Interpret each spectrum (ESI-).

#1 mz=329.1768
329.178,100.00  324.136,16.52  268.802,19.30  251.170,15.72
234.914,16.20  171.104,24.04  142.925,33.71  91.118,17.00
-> Tentative composition C20H25O4-. The spectrum may be mixed. tR 11.4 min. Collision energy 40.

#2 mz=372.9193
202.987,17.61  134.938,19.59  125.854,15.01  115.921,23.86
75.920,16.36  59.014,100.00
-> Likely inorganic or metal-containing ion. (p = 0.65). tR 4.4 min. Collision energy 40.

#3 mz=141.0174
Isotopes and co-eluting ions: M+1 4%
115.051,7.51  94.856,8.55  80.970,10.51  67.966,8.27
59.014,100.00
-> No annotation. tR 2.4 min. Collision energy 40.

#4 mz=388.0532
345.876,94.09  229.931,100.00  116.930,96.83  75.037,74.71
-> Likely inorganic or metal-containing ion. (p = 0.65). tR 2.3 min. Collision energy 40.

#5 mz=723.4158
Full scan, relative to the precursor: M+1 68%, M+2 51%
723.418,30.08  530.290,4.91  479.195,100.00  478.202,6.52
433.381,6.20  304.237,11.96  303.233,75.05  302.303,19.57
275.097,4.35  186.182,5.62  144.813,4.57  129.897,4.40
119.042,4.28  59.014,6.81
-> No confident match or formula. tR 14.7 min. Collision energy 40.

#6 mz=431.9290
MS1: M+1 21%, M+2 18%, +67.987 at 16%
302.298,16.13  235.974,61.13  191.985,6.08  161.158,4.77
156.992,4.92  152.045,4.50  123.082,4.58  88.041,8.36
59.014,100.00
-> Unknown. tR 1.4 min. Collision energy 40.

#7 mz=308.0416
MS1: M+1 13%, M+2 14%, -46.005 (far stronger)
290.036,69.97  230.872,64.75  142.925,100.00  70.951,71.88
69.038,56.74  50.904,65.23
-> Likely inorganic or metal-containing ion. (p = 0.65). tR 10.9 min. Collision energy 40.

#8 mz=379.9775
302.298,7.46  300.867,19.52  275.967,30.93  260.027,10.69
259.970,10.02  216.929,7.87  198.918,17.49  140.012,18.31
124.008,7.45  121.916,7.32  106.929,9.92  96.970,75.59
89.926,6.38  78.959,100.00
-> Likely inorganic or metal-containing ion. (p = 0.65). tR 1.2 min. Collision energy 40.

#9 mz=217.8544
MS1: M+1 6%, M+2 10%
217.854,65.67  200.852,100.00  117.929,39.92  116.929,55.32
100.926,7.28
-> Likely inorganic or metal-containing ion. (p = 0.80). tR 3.6 min. Collision energy 40.

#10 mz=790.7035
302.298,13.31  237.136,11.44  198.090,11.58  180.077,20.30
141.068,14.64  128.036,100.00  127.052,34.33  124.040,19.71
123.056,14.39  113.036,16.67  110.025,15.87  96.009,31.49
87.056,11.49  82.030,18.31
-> Unassigned. The spectrum may be mixed. tR 9.7 min. Collision energy 40.

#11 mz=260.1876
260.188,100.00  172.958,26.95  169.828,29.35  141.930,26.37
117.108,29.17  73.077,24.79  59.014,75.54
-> Tentative composition C13H26NO4-. The spectrum may be mixed. tR 6.8 min. Collision energy 40.

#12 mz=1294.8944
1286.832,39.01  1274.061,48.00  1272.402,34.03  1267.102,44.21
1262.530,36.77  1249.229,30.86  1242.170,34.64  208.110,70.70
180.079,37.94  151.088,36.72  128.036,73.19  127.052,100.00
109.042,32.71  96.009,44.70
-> Unknown. The spectrum may be mixed. tR 12.3 min. Collision energy 40.

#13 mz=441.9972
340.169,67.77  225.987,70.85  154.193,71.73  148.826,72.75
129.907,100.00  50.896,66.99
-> Likely inorganic or metal-containing ion. (p = 0.65). tR 2.2 min. Collision energy 40.

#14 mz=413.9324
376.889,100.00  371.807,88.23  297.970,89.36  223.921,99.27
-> Likely inorganic or metal-containing ion. (p = 0.65). tR 9.8 min. Collision energy 40.

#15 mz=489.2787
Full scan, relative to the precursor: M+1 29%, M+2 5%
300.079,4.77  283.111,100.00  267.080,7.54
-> Candidate ion formulas, none certain: C28H42O5P- (82% of fragment height). Top candidate: [M-H]- of C28H43O5P. If C28H42O5P-: assigned ions: 283.111 C14H20O4P-, 267.080 C13H16O4P-. tR 14.7 min. Collision energy 40.

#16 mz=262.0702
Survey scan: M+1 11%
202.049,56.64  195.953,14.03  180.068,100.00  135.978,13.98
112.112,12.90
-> Candidate ion formulas, none certain: C11H11F3NO3- (61% of fragment height). Losses from the precursor: C2H4O2 to 202.049. tR 1.8 min. Collision energy 40.

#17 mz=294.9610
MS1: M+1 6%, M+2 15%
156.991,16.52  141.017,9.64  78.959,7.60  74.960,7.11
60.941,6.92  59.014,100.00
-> Probably not a sample metabolite as such: salt cluster ion, C4H10O9PNaK-. (p = 0.97). tR 1.5 min. Collision energy 40.

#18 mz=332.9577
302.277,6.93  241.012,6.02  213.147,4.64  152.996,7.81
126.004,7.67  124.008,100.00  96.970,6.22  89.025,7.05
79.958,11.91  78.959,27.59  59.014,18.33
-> No annotation. The spectrum may be mixed. tR 1.3 min. Collision energy 40.

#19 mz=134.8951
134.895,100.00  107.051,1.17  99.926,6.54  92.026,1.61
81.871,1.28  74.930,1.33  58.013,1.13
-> Not annotated. tR 5.3 min. Collision energy 40.

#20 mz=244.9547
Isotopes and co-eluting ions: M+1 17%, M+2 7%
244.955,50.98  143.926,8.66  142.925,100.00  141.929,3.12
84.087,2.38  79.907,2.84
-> Likely inorganic or metal-containing ion. A better scan would help confirm this. (p = 0.78). tR 14.2 min. Collision energy 40.

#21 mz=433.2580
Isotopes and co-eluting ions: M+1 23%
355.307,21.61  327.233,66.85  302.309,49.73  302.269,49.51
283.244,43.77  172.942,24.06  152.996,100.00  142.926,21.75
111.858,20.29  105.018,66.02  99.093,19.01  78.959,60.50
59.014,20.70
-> No annotation. tR 14.5 min. Collision energy 40.

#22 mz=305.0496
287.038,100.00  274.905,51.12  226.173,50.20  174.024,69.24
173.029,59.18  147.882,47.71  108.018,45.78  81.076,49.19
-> Tentative composition C15H13O5S-. Much of the strong signal is not assigned to this ion. tR 10.0 min. Collision energy 40.

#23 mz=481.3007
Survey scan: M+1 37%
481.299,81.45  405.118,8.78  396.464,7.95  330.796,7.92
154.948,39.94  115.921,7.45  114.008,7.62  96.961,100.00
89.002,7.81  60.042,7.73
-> Likely formula C27H46O5S ([M-H]-, ion C27H45O5S-). Class: Steroids and steroid derivatives. (p = 0.85). tR 14.0 min. Collision energy 40.
Candidates for C27H46O5S [M-H]-, with the chance of each: 41% larsucosterol, CC(CCCC(C)(C)O)C1CCC2C3CC=C4CC(OS(=O)(=O)O)CCC4(C)C3CCC12C | 7% hydroxycholesterol 3-sulfate, CC(C)C(O)CCC(C)C1CCC2C3CC=C4CC(OS(=O)(=O)O)CCC4(C)C3CCC12C | 5% hydroxycholesterol 24-sulfate, CC(C)C(CCC(C)C1CCC2C3CC=C4CC(O)CCC4(C)C3CCC12C)OS(=O)(=O)O | 3% CC(C)CCCC(C)C1CCC2C3CC4OC45CC(OS(=O)(=O)O)CCC5(C)C3CCC12C | 44% something else
Peaks: 96.961 HO4S- | 481.299 precursor

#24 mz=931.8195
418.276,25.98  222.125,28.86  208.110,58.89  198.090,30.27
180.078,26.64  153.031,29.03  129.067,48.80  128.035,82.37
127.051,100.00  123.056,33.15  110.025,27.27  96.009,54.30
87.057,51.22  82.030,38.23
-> No confident match or formula. The spectrum may be mixed. tR 12.3 min. Collision energy 40.

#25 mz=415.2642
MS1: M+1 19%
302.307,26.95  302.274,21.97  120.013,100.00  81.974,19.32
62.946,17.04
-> Candidate ion formulas, none certain: C21H39N2O4S- (67% of fragment height). tR 12.3 min. Collision energy 40.

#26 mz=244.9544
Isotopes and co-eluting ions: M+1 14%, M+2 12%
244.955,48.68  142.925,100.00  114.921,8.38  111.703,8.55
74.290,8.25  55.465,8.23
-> Likely inorganic or metal-containing ion. A better scan would help confirm this. (p = 0.78). tR 8.5 min. Collision energy 40.

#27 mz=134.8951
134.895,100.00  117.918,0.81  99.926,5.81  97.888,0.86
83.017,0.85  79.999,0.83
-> Likely inorganic or metal-containing ion. (p = 0.65). tR 7.0 min. Collision energy 40.

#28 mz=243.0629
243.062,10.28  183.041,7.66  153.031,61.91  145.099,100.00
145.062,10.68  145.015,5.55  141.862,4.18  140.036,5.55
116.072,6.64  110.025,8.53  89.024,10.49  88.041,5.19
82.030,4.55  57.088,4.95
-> Composition C9H11N2O6-; not identified further. Much of the strong signal is not assigned to this ion. The spectrum may be mixed. tR 1.4 min. Collision energy 40.

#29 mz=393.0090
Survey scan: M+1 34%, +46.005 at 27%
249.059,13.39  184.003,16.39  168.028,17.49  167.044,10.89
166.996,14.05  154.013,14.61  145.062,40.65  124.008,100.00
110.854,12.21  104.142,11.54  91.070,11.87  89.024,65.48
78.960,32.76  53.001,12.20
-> No annotation. tR 1.3 min. Collision energy 40.

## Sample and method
Organism: Mus musculus
MS platform: Thermo Q Exactive HF hybrid Orbitrap
Preparation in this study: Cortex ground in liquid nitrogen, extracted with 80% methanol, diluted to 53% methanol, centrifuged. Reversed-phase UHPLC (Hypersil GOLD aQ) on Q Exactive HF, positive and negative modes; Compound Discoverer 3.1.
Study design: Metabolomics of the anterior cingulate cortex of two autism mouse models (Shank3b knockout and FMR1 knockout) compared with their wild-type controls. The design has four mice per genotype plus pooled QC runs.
Material: anterior cingulate cortex
Genotype: FMR1 knockout
Sample: chromatography: Reversed phase; Thermo Hypersil GOLD aQ (100 x 2.1mm,1.9um); sample source: Anterior Cingulate Cortex
Project: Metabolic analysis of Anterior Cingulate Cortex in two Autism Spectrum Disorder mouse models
